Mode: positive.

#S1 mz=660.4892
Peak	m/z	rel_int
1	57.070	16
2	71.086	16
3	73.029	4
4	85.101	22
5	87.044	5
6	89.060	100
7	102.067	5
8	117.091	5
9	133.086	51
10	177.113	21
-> Tentatively CCCCCCCCCCOCCOCCOCCOCCOCCOCCOCCOCCOCCOCCOCCO or a related isomer (C32H66O12, [M+NH4]+). Likely class: Organooxygen compounds. It comes off at 6.2 min.
Possible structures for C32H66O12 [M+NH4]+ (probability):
  CCCCCCCCCCOCCOCCOCCOCCOCCOCCOCCOCCOCCOCCOCCO: 0.61
  other: 0.39
Peak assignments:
  m/z 57.070 C4H9+
  m/z 71.086 C5H11+
  m/z 73.029 C3H5O2+
  m/z 85.101 C6H13+
  m/z 87.044 C4H7O2+
  m/z 89.060 C4H9O2+
  m/z 117.091 C6H13O2+
  m/z 133.086 C6H13O3+
  m/z 177.113 C8H17O4+

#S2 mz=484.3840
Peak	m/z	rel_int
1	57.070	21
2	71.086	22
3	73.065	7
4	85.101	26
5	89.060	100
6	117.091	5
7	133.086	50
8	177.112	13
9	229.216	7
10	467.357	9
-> Tentatively CCCCCCCCCCOCCOCCOCCOCCOCCOCCOCCO or a related isomer (C24H50O8, [M+NH4]+). Likely class: Organooxygen compounds. It comes off at 6.2 min.
Possible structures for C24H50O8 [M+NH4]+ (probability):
  CCCCCCCCCCOCCOCCOCCOCCOCCOCCOCCO: 0.68
  other: 0.32
Peak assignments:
  m/z 57.070 C4H9+
  m/z 71.086 C5H11+
  m/z 73.065 C4H9O+
  m/z 85.101 C6H13+
  m/z 89.060 C4H9O2+
  m/z 117.091 C6H13O2+
  m/z 133.086 C6H13O3+
  m/z 177.112 C8H17O4+
  m/z 229.216 C14H29O2+
  m/z 467.357 C24H51O8+ (NH3 lost)

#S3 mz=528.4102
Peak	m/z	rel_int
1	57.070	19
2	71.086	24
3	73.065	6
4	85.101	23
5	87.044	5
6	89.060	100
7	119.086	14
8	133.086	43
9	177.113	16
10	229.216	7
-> [M+NH4]+ of C26H54O9; probably CCCCCCCCCCOCCOCCOCCOCCOCCOCCOCCOCCO or a near isomer. Likely class: Organooxygen compounds. It comes off at 6.3 min.
Possible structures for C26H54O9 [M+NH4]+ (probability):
  CCCCCCCCCCOCCOCCOCCOCCOCCOCCOCCOCCO: 0.71
  other: 0.29
Peak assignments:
  m/z 57.070 C4H9+
  m/z 71.086 C5H11+
  m/z 73.065 C4H9O+
  m/z 85.101 C6H13+
  m/z 87.044 C4H7O2+
  m/z 89.060 C4H9O2+
  m/z 119.086 C9H11+
  m/z 133.086 C6H13O3+
  m/z 177.113 C8H17O4+
  m/z 229.216 C14H29O2+

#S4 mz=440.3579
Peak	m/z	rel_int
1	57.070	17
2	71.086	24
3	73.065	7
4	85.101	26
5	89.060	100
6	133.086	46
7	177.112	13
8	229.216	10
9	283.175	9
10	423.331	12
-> Tentatively CCCCCCCCCCOCCOCCOCCOCCOCCOCCO or a related isomer (C22H46O7, [M+NH4]+). Likely class: Organooxygen compounds. It comes off at 6.3 min.
Possible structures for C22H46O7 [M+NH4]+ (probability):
  CCCCCCCCCCOCCOCCOCCOCCOCCOCCO: 0.64
  CC(C)CCCCCCCOCCOCCOCCOCCOCCOCCO: 0.06
  other: 0.30
Peak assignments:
  m/z 57.070 C4H9+
  m/z 71.086 C5H11+
  m/z 73.065 C4H9O+
  m/z 85.101 C6H13+
  m/z 89.060 C4H9O2+
  m/z 133.086 C6H13O3+
  m/z 177.112 C8H17O4+
  m/z 229.216 C14H29O2+
  m/z 283.175 C12H27O7+
  m/z 423.331 C22H47O7+ (NH3 lost)

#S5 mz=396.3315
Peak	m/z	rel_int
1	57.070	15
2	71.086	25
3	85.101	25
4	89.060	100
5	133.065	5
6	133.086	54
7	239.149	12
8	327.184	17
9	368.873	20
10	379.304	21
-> Tentatively 2-[2-[2-[2-(2-decoxyethoxy)ethoxy]ethoxy]ethoxy]ethanol, CCCCCCCCCCOCCOCCOCCOCCOCCO or a related isomer (C20H42O6, [M+NH4]+). Likely class: Organooxygen compounds. It comes off at 6.3 min.
Possible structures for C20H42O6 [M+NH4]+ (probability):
  2-[2-[2-[2-(2-decoxyethoxy)ethoxy]ethoxy]ethoxy]ethanol, CCCCCCCCCCOCCOCCOCCOCCOCCO: 0.50
  CCCCC(C)CCCCOCCOCCOCCOCCOCCO: 0.06
  CCCCCCC(C)CCOCCOCCOCCOCCOCCO: 0.05
  CC(C)CCCCCCCOCCOCCOCCOCCOCCO: 0.04
  CCCCCC(C)CCCOCCOCCOCCOCCOCCO: 0.04
  other: 0.31
Peak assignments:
  m/z 57.070 C4H9+
  m/z 71.086 C5H11+
  m/z 85.101 C6H13+
  m/z 89.060 C4H9O2+
  m/z 133.065 C9H9O+
  m/z 133.086 C6H13O3+
  m/z 239.149 C10H23O6+
  m/z 379.304 C20H43O6+ (NH3 lost)

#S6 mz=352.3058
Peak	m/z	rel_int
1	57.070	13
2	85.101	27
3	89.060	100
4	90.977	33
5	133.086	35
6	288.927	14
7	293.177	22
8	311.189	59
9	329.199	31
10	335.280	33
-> Best ion formula, uncertain: C18H42NO5+. This ion alone may not settle the call. It comes off at 6.3 min.
Peak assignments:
  m/z 57.070 C4H9+
  m/z 85.101 C6H13+
  m/z 335.280 C18H39O5+ (NH3 lost)

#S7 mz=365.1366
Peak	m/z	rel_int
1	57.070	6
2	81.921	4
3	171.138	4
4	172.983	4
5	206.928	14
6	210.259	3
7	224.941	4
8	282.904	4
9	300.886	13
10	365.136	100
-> Best ion formula, uncertain: C20H22NaO5+. This scan alone may not settle the call. It comes off at 6.3 min.

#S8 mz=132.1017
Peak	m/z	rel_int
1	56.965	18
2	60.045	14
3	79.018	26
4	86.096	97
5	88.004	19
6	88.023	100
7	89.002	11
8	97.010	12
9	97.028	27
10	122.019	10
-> Likely formula C6H13NO2 ([M+H]+, ion C6H14NO2+). Some main peaks are unassigned, so the spectrum may be mixed. It comes off at 6.3 min.

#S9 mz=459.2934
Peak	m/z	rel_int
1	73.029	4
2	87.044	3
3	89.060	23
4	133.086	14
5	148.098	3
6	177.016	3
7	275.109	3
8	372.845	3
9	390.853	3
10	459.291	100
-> Tentatively CCCCCCCCCCOCCOCCOCCOCCOCCOCC(=O)O or a related isomer (C22H44O8, [M+Na]+). This scan alone may not settle the call. It comes off at 6.3 min.
Possible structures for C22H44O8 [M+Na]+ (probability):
  CCCCCCCCCCOCCOCCOCCOCCOCCOCC(=O)O: 0.52
  other: 0.48
Peak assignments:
  m/z 73.029 C3H5O2+
  m/z 87.044 C4H7O2+
  m/z 89.060 C4H9O2+
  m/z 133.086 C6H13O3+
  m/z 275.109 C10H20NaO7+
  m/z 459.291 precursor

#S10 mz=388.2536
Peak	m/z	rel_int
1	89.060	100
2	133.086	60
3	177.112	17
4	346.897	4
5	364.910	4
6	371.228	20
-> Likely Octaethylene glycol, OCCOCCOCCOCCOCCOCCOCCOCCO (C16H34O9, [M+NH4]+). Likely class: Organooxygen compounds. It comes off at 6.3 min.
Possible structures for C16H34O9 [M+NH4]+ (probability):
  Octaethylene glycol, OCCOCCOCCOCCOCCOCCOCCOCCO: 0.90
  other: 0.10
Peak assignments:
  m/z 89.060 C4H9O2+ (*CCOCCO)
  m/z 133.086 C6H13O3+ (*CCOCCOCCO)
  m/z 177.112 C8H17O4+ (*CCOCCOCCOCCO)
  m/z 371.228 C16H35O9+ (NH3 lost)

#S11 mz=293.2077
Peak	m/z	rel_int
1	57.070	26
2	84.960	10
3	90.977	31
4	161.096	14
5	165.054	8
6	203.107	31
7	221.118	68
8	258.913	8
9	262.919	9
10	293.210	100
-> Low-mass fragments fit 57.070 C4H9+. No confident formula. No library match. It comes off at 6.3 min.

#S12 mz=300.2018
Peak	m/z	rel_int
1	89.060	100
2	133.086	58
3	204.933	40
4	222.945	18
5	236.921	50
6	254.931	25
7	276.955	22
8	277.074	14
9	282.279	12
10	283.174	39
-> Likely Hexaethylene glycol, OCCOCCOCCOCCOCCOCCO (C12H26O7, [M+NH4]+). It comes off at 6.3 min.
Possible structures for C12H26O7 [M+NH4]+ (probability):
  Hexaethylene glycol, OCCOCCOCCOCCOCCOCCO: 0.78
  other: 0.22
Peak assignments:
  m/z 89.060 C4H9O2+ (*CCOCCO)
  m/z 133.086 C6H13O3+ (*CCOCCOCCO)
  m/z 283.174 C12H27O7+ (NH3 lost)

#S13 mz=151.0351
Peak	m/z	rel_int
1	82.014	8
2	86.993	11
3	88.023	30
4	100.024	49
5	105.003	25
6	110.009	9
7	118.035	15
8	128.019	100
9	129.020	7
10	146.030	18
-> Probably not a sample metabolite as such: magnesium adduct ion, MgC5H7N2O2+. It comes off at 6.3 min.

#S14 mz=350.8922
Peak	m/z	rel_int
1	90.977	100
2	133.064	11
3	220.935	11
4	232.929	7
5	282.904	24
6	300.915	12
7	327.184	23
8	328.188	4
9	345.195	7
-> Reads as inorganic or metal-containing ion. It comes off at 6.3 min.

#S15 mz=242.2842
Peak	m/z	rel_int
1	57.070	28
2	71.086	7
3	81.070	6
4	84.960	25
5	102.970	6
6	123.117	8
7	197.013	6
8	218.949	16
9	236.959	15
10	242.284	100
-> Composition C16H36N+; not identified further. It comes off at 6.3 min.

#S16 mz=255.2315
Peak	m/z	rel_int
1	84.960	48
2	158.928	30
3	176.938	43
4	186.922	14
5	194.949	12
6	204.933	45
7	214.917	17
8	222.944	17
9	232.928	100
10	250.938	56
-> Best ion formula, uncertain: C16H31O2+. Some main peaks are unassigned, so the spectrum may be mixed. It comes off at 6.3 min.

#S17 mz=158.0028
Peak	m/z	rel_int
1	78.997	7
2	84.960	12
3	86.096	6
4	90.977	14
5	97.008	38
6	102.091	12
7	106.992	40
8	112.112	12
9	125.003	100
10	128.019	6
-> No confident formula. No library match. It comes off at 6.4 min.

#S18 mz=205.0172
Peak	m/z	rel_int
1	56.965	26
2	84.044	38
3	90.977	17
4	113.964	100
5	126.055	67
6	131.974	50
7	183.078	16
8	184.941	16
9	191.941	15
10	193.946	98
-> Probably not a sample metabolite as such: iron adduct ion, FeC7H9N4+. This scan alone may not settle the call. It comes off at 6.4 min.

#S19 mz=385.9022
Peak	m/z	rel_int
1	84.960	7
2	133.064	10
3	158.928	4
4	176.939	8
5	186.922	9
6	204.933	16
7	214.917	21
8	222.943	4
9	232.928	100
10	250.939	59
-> Reads as inorganic or metal-containing ion. It comes off at 6.4 min.

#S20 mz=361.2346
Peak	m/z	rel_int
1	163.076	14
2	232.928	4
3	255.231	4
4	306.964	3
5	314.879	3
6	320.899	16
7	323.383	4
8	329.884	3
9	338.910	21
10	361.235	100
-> Composition C20H34NaO4+; not identified further. This ion alone may not settle the call. It comes off at 6.4 min.

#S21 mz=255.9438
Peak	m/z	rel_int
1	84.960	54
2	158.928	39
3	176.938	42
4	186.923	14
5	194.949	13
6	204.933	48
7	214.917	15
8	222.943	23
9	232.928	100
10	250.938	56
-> Reads as inorganic or metal-containing ion. It comes off at 6.4 min.

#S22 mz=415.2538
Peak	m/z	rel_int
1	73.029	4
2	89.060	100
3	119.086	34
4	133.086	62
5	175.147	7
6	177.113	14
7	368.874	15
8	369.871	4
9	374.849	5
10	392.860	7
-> Likely Nonaethylene glycol, OCCOCCOCCOCCOCCOCCOCCOCCOCCO (C18H38O10, [M+H]+). Likely class: Organooxygen compounds. It comes off at 6.4 min.
Possible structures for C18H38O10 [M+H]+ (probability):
  Nonaethylene glycol, OCCOCCOCCOCCOCCOCCOCCOCCOCCO: 0.87
  other: 0.13
Peak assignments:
  m/z 73.029 C3H5O2+
  m/z 89.060 C4H9O2+ (*CCOCCO)
  m/z 119.086 C9H11+
  m/z 133.086 C6H13O3+ (*CCOCCOCCO)
  m/z 175.147 C13H19+
  m/z 177.113 C8H17O4+ (*CCOCCOCCOCCO)

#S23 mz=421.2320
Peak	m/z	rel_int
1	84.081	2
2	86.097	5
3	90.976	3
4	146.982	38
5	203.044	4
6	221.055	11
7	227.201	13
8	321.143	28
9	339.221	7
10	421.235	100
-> Low-mass fragments fit 86.097 C5H12N+, 84.081 C5H10N+. No confident formula. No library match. It comes off at 6.4 min.

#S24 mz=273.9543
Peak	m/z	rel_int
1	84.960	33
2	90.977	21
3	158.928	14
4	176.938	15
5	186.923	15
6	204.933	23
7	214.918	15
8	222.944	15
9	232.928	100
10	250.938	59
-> Reads as inorganic or metal-containing ion. It comes off at 6.5 min.

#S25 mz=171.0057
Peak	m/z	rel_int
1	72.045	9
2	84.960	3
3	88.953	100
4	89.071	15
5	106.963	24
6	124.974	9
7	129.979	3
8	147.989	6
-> No confident formula. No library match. It comes off at 6.5 min.

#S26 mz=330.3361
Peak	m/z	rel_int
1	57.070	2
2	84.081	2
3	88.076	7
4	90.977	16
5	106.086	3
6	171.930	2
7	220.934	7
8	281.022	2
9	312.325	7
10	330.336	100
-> Composition C20H44NO2+; not identified further. It comes off at 6.5 min.

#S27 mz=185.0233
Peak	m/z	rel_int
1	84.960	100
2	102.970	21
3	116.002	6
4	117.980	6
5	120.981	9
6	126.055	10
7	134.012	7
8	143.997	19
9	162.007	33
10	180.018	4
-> Probably not a sample metabolite as such: calcium adduct ion, CaC5H9N2O3+. It comes off at 6.6 min.

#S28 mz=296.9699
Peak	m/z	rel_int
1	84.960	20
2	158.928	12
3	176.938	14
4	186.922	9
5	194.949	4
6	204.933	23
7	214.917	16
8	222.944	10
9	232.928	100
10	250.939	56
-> Reads as inorganic or metal-containing ion. It comes off at 6.6 min.

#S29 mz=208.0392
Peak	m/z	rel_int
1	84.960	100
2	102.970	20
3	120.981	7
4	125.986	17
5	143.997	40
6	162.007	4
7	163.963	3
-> Probably not a sample metabolite as such: calcium adduct ion, CaC7H10N3O2+. It comes off at 6.6 min.

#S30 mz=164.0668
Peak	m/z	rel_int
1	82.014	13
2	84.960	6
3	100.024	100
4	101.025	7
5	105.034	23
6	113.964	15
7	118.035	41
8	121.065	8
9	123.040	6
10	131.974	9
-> No confident formula. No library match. It comes off at 6.6 min.

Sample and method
Mass spectrometer: Q Exactive
Study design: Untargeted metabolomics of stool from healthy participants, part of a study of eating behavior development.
Method: C18 RP-UHPLC, Q Exactive, positive mode
Run type: blank
Title: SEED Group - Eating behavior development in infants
Tags: Metabolomics
